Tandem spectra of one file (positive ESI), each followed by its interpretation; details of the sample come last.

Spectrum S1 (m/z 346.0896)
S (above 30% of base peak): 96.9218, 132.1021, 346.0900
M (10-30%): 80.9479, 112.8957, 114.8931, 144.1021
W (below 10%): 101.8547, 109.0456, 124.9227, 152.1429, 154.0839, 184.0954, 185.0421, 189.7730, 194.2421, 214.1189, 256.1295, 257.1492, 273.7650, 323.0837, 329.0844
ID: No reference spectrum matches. No confident formula. Small ions: 144.1021 C7H14NO2+, 132.1021 C6H14NO2+. Retention time: 0.2 min.

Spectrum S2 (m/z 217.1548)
S (above 30% of base peak): 80.9479, 84.0809 [C5H10N+], 101.0597 [C5H9O2+], 125.1074 [C7H13N2+ (loss of C3H8O3)], 126.0915 [C7H12NO+ (loss of C3H9NO2)], 144.1021 [C7H14NO2+ (loss of C3H7NO)], 172.1334 [C9H18NO2+ (loss of CH3NO)], 176.9721, 199.1446 [C10H19N2O2+ (loss of H2O)]
M (10-30%): 60.0448 [C2H6NO+], 90.9765, 118.0865 [C5H12NO2+ (loss of C5H9NO)], 123.0441, 132.1021 [C6H14NO2+ (loss of C4H7NO)], 139.1232 [C8H15N2+ (loss of C2H6O3)], 140.1074 [C8H14NO+ (loss of C2H7NO2)], 142.1229 [C8H16NO+ (loss of C2H5NO2)], 143.1181 [C7H15N2O+ (loss of C3H6O2)], 147.9959, 154.0865 [C8H12NO2+ (loss of C2H9NO)], 154.9420, 173.1292 [C8H17N2O2+ (loss of C2H4O)]
ID: Ion C10H21N2O3+, likely [M+H]+ of C10H20N2O3; structure open. Retention time: 0.6 min.

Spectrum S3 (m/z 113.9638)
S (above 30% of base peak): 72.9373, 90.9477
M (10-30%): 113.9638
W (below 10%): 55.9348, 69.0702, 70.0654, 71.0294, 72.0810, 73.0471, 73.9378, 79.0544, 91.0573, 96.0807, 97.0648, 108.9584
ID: Reads as iron adduct ion (FeC2H4NO+). Retention time: 1.6 min.

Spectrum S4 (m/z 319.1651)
S (above 30% of base peak): 148.0758 [C9H10NO+], 166.0863 [C9H12NO2+], 170.0964 [C12H12N+], 194.0816 [C10H12NO3+], 196.0973 [C10H14NO3+], 273.1598 [C16H21N2O2+ (loss of CH2O2)]
M (10-30%): 97.0649 [C6H9O+], 144.0810 [C10H10N+], 149.0792, 167.0898, 174.0916 [C11H12NO+], 187.1234 [C12H15N2+], 257.1644 [C16H21N2O+ (loss of CH2O3)], 301.1542 [C17H21N2O3+ (loss of H2O)], 319.1653 [precursor]
W (below 10%): 90.9768, 108.0809 [C7H10N+], 123.0808 [C8H11O+], 186.0922 [C12H12NO+], 231.1480, 261.1596 [C15H21N2O2+ (loss of C2H2O2)], 302.1567
ID: Tentatively CCc1c(Cc2[nH]c(C(=O)O)c(C)c2CC)[nH]c(C(=O)O)c1C or a related isomer (C17H22N2O4, [M+H]+). Retention time: 3.2 min.
Chance of each structure for C17H22N2O4 [M+H]+: CCc1c(Cc2[nH]c(C(=O)O)c(C)c2CC)[nH]c(C(=O)O)c1C, p=39%; CCc1c(Cc2[nH]c(C(=O)O)c(CC)c2C)[nH]c(C(=O)O)c1C, p=6%; something else, p=55%

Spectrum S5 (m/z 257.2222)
S (above 30% of base peak): 240.1958 [C14H26NO2+ (loss of NH3)]
M (10-30%): 135.1171 [C10H15+], 194.1911 [C13H24N+ (loss of CH5NO2)], 241.1991
W (below 10%): 50.9079, 60.9856, 69.0702 [C5H9+], 78.0538, 95.0856 [C7H11+], 109.1014 [C8H13+], 111.0806 [C7H11O+], 113.0600 [C6H9O2+], 121.1017 [C9H13+], 133.0582, 135.8757, 138.9884, 156.8051, 222.1859 [C14H24NO+ (loss of H2O + NH3)], 231.9389, 257.2231 [precursor]
ID: Ion C14H29N2O2+, likely [M+H]+ of C14H28N2O2; structure open. Class: Fatty Acyls. Retention time: 3.6 min.
Chance of each structure: tetradecanediamide, NC(=O)CCCCCCCCCCCCC(N)=O as [M+H]+, p=44%; 13-cyanotridecanoic acid, N#CCCCCCCCCCCCCC(=O)O as [M+NH4]+, p=7%; something else, p=49%

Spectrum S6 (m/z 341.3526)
S (above 30% of base peak): 296.2946 [C19H38NO+ (loss of C2H7N)], 341.3524 [precursor]
M (10-30%): 90.9766, 297.2981
W (below 10%): 57.0703, 71.0858, 80.9479, 81.0699 [C6H9+], 83.0856, 86.0965 [C5H12N+], 91.8884, 95.0854 [C7H11+], 109.1012 [C8H13+], 119.0493, 123.1169, 204.9571, 245.2262, 263.2370, 280.2630
ID: Tentatively N-[3-(dimethylamino)propyl]hexadecanamide, CCCCCCCCCCCCCCCC(=O)NCCCN(C)C or a related isomer (C21H44N2O, [M+H]+). Class: Fatty Acyls. Retention time: 5.1 min.
Chance of each structure for C21H44N2O [M+H]+: N-[3-(dimethylamino)propyl]hexadecanamide, CCCCCCCCCCCCCCCC(=O)NCCCN(C)C, p=66%; something else, p=34%

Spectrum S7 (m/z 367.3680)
S (above 30% of base peak): 105.0700 [C8H9+], 322.3103 [C21H40NO+ (loss of C2H7N)], 323.3136, 367.3677 [precursor]
M (10-30%): 81.0699 [C6H9+], 90.9766, 91.8894, 121.0648 [C8H9O+]
W (below 10%): 95.0857 [C7H11+], 96.9220, 97.0647 [C6H9O+], 119.0860 [C9H11+], 123.0419, 123.1174 [C9H15+], 136.9632, 179.2201, 210.0497, 221.9057, 232.9430, 269.3025, 271.7525, 333.2772
ID: Ion C23H47N2O+, likely [M+H]+ of C23H46N2O; structure open. Retention time: 5.3 min.
Chance of each structure for C23H46N2O [M+H]+: N-[3-(dimethylamino)propyl]octadec-9-enamide, CCCCCCCCC=CCCCCCCCC(=O)NCCCN(C)C, p=30%; something else, p=70%

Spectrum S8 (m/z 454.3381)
S (above 30% of base peak): 89.0596 [C4H9O2+], 98.9842, 103.0390 [C4H7O3+], 155.0104
M (10-30%): 57.0703 [C4H9+], 59.0495 [C3H7O+], 69.0702 [C5H9+], 71.0857 [C5H11+], 83.0856 [C6H11+], 85.1014 [C6H13+], 87.0442 [C4H7O2+], 90.9765, 97.1013 [C7H13+], 131.0706 [C6H11O3+], 133.0862 [C6H13O3+]
W (below 10%): 91.8898, 111.1169 [C8H15+], 139.9503, 155.1276, 173.0213, 229.0476, 297.1531
ID: Ion C22H48NO8+, likely [M+NH4]+ of C22H44O8; structure open. A better scan would help confirm this. Retention time: 5.4 min.

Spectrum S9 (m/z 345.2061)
S (above 30% of base peak): 80.9480, 90.9767, 193.1224 [C12H17O2+], 299.2001 [C20H27O2+ (loss of CH2O2)], 327.1949 [C21H27O3+ (loss of H2O)], 345.2058 [precursor]
M (10-30%): 64.9778, 81.0702 [C6H9+], 91.8890, 95.0855 [C7H11+], 109.1013 [C8H13+], 119.0857 [C9H11+], 162.0760, 300.2042, 328.1984
W (below 10%): 83.0854 [C6H11+], 101.0596 [C5H9O2+], 123.8413, 229.1225 [C15H17O2+], 257.1537 [C17H21O2+ (loss of C4H8O2)], 275.1645 [C17H23O3+ (loss of C4H6O)], 285.1491 [C18H21O3+ (loss of C3H8O)]
ID: Likely 11-Nor-9-carboxy-.DELTA.9-THC, CCCCCc1cc(O)c2c(c1)OC(C)(C)C1CCC(C(=O)O)=CC21 or a close isomer (C21H28O4, [M+H]+). Retention time: 5.5 min.
Chance of each structure for C21H28O4 [M+H]+: 11-Nor-9-carboxy-.DELTA.9-THC, CCCCCc1cc(O)c2c(c1)OC(C)(C)C1CCC(C(=O)O)=CC21, p=44%; C=C(C)C1CCC(C(=O)O)=CC1c1c(O)cc(CCCCC)cc1O, p=5%; something else, p=51%

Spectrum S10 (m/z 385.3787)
S (above 30% of base peak): 324.3259 [C21H42NO+ (loss of C2H7NO)]
M (10-30%): 105.0700 [C8H9+], 119.0493, 325.3294
W (below 10%): 83.0856, 97.0648 [C6H9O+], 233.1170, 385.3779 [precursor]
ID: Tentatively N,N-dimethyl-3-(octadecanoylamino)propan-1-amine oxide, CCCCCCCCCCCCCCCCCC(=O)NCCC[N+](C)(C)[O-] or a related isomer (C23H48N2O2, [M+H]+). Class: Fatty Acyls. Retention time: 5.6 min.
Chance of each structure for C23H48N2O2 [M+H]+: N,N-dimethyl-3-(octadecanoylamino)propan-1-amine oxide, CCCCCCCCCCCCCCCCCC(=O)NCCC[N+](C)(C)[O-], p=57%; CC(C)CCCCCCCCCCCCCCC(=O)NCCC[N+](C)(C)[O-], p=5%; something else, p=38%

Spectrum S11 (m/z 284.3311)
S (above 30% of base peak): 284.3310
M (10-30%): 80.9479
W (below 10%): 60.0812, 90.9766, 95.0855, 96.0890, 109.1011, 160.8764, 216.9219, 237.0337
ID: Ion formula probably C19H42N+. Retention time: 5.6 min.

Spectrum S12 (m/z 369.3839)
S (above 30% of base peak): 324.3260 [C21H42NO+ (loss of C2H7N)], 369.3839 [precursor]
M (10-30%): 325.3295
W (below 10%): 57.0703, 71.0858, 81.0700 [C6H9+], 85.1012, 86.0965 [C5H12N+], 95.0856 [C7H11+], 326.3326
ID: Likely Stearamidopropyl dimethylamine, CCCCCCCCCCCCCCCCCC(=O)NCCCN(C)C or a close isomer (C23H48N2O, [M+H]+). Class: Fatty Acyls. Retention time: 5.7 min.
Chance of each structure for C23H48N2O [M+H]+: Stearamidopropyl dimethylamine, CCCCCCCCCCCCCCCCCC(=O)NCCCN(C)C, p=76%; N-[3-(dimethylamino)propyl]-16-methylheptadecanamide, CC(C)CCCCCCCCCCCCCCC(=O)NCCCN(C)C, p=3%; something else, p=21%

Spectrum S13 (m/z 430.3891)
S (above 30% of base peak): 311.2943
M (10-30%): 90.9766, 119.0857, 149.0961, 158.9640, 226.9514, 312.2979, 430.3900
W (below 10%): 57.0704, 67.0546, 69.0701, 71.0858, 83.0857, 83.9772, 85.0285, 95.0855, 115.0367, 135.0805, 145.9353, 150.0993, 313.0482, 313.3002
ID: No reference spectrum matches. Tentative formulas, best first: C25H52NO4+, score 0.37. Small ions: 149.0961 C10H13O+, 119.0857 C9H11+, 95.0855 C7H11+, 57.0704 C4H9+. Retention time: 5.8 min.

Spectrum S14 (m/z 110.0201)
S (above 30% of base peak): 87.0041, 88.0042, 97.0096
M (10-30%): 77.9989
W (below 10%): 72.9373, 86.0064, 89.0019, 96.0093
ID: Reads as magnesium adduct ion (MgC2H4N3O+). Retention time: 6.0 min.

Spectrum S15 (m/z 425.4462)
S (above 30% of base peak): 380.3884 [C25H50NO+ (loss of C2H7N)], 425.4461 [precursor]
M (10-30%): 381.3920
W (below 10%): 57.0702 [C4H9+], 58.0656, 71.0857 [C5H11+], 74.0602, 85.1012, 86.0964 [C5H12N+], 89.0596, 90.9765, 95.0855, 109.1011, 123.0418, 123.1169, 133.0861, 382.3963
ID: Likely N-[3-(dimethylamino)propyl]docosanamide, CCCCCCCCCCCCCCCCCCCCCC(=O)NCCCN(C)C or a close isomer (C27H56N2O, [M+H]+). Retention time: 6.4 min.
Chance of each structure for C27H56N2O [M+H]+: N-[3-(dimethylamino)propyl]docosanamide, CCCCCCCCCCCCCCCCCCCCCC(=O)NCCCN(C)C, p=71%; something else, p=29%

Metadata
Organism: Homo sapiens
Mass spectrometer: Q Exactive
Preparation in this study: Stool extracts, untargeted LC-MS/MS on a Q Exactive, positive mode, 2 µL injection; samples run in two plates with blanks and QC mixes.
Sample metadata: clinical group: schizophrenia; material: stool; method: positive mode, Q Exactive
Title: Schizophrenia and aging study
Accession: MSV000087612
